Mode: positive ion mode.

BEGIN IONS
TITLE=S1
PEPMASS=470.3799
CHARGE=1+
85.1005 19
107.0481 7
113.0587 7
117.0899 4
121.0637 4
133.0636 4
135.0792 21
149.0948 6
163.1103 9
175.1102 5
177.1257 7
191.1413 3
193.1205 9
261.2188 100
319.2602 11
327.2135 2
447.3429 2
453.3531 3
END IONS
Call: Best ion formula, uncertain: C27H52NO5+. This scan alone may not settle the call. Much of the strong signal is not assigned to this ion. tR 405 s.

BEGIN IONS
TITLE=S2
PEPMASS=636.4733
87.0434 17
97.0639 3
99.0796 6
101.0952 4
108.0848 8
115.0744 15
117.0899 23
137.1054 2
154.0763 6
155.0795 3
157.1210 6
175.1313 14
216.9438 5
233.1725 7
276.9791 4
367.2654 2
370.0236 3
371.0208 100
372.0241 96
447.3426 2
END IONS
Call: By mass alone: 157.1210 C9H17O2+, 117.0899 C6H13O2+, 115.0744 C6H11O2+, 99.0796 C6H11O+, 87.0434 C4H7O2+. tR 406 s.

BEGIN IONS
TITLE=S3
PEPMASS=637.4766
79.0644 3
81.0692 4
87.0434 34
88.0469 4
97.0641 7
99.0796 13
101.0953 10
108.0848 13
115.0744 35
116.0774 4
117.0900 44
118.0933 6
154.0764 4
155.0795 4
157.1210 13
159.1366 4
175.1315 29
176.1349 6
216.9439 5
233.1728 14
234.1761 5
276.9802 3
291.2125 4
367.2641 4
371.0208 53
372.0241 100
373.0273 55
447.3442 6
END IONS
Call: By mass alone: 157.1210 C9H17O2+, 117.0900 C6H13O2+, 115.0744 C6H11O2+, 99.0796 C6H11O+, 87.0434 C4H7O2+. tR 409 s.

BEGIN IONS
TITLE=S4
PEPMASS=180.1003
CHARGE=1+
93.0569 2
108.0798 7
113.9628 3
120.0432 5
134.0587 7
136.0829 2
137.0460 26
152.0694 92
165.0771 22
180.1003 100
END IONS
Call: Tentatively ethyl 4-(methylamino)benzoate, CCOC(=O)c1ccc(NC)cc1 (C10H13NO2, [M+H]+). Likely class: Benzene and substituted derivatives. tR 419 s.
Structure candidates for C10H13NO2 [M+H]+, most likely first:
ethyl 4-(methylamino)benzoate, CCOC(=O)c1ccc(NC)cc1, p=0.54
something else, p=0.46

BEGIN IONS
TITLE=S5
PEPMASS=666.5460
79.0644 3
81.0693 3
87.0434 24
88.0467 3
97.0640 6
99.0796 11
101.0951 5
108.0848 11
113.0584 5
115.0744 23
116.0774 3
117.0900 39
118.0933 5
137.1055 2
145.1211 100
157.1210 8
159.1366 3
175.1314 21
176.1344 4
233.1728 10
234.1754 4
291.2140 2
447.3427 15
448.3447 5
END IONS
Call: Tentative formulas, best first: C36H76NO9+ (72% of fragment height). If right, neutral C36H72O9, [M+NH4]+. Assuming C36H76NO9+: fragment formulas: 145.1211 C8H17O2+, 117.0900 C6H13O2+, 115.0744 C6H11O2+, 87.0434 C4H7O2+. tR 419 s.

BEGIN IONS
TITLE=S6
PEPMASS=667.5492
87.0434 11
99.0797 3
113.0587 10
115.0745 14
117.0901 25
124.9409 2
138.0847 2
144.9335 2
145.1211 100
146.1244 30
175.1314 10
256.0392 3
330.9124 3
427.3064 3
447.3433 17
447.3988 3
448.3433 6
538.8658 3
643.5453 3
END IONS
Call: By mass alone: 145.1211 C8H17O2+, 117.0901 C6H13O2+, 115.0745 C6H11O2+, 113.0587 C6H9O2+, 87.0434 C4H7O2+. tR 420 s.

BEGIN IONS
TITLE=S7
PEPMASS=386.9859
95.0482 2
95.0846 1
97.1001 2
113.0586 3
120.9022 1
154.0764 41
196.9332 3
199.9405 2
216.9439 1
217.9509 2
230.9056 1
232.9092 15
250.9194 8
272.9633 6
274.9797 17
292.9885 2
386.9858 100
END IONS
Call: Reads as inorganic or metal-containing ion. tR 422 s.

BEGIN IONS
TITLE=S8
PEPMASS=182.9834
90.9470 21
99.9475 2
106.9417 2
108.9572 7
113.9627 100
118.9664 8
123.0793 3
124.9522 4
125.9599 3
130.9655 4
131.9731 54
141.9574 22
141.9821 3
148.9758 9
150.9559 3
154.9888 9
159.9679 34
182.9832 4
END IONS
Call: Reads as inorganic or metal-containing ion. tR 425 s.

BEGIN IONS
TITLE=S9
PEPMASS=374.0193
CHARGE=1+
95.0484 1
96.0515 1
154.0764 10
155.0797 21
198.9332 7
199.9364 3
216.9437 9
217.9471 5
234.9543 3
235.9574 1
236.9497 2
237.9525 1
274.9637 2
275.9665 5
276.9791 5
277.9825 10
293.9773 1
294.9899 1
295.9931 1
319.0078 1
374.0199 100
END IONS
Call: Reads as inorganic or metal-containing ion. tR 429 s.

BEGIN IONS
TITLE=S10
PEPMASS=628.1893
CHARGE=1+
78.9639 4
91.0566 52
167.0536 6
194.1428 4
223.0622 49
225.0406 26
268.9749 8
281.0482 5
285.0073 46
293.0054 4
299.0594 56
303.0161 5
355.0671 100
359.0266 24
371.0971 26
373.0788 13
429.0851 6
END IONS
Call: Reads as siloxane background ion. tR 430 s.

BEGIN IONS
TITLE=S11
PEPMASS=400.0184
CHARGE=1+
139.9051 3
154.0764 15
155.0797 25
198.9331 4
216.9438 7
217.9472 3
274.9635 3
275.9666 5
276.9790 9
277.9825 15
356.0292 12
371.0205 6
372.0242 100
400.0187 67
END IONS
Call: Mass differences fit CO to 372.0242, CO2 to 356.0292. tR 432 s.

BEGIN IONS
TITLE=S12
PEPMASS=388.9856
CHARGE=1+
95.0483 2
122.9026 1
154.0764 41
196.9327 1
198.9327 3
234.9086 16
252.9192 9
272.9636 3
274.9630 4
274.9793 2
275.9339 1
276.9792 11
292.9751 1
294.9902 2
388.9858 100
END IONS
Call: Reads as inorganic or metal-containing ion. tR 438 s.

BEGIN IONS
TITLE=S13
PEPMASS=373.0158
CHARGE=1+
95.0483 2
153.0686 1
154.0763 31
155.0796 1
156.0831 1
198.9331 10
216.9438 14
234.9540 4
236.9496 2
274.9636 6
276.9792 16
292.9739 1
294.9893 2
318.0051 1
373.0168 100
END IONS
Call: Reads as inorganic or metal-containing ion. tR 442 s.

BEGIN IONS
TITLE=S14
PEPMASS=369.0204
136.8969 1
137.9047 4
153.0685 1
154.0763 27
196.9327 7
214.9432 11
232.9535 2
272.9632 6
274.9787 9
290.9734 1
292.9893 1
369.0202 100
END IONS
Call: Reads as inorganic or metal-containing ion. tR 443 s.

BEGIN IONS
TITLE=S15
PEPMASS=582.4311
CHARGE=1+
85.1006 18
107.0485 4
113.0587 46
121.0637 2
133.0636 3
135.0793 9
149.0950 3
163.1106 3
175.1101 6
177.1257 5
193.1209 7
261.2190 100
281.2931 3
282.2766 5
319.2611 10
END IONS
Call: Fragment formulas: 261.2190 C18H29O+, 113.0587 C6H9O2+, 85.1006 C6H13+. Best ion formula, uncertain: C33H60NO7+. tR 445 s.

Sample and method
Organism or sample type: Homo sapiens
Acquired on: Q Exactive
Preparation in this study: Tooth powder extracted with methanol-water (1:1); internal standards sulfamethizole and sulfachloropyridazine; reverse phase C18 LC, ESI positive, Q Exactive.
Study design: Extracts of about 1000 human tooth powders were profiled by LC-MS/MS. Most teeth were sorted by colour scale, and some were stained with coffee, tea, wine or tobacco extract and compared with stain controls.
Sample: extract: methanol-water (1:1); clinical group: no disease reported; method: C18 reverse phase, ESI positive, Q Exactive; material: tooth powder
Data set: phase2 1000 teeth
Repository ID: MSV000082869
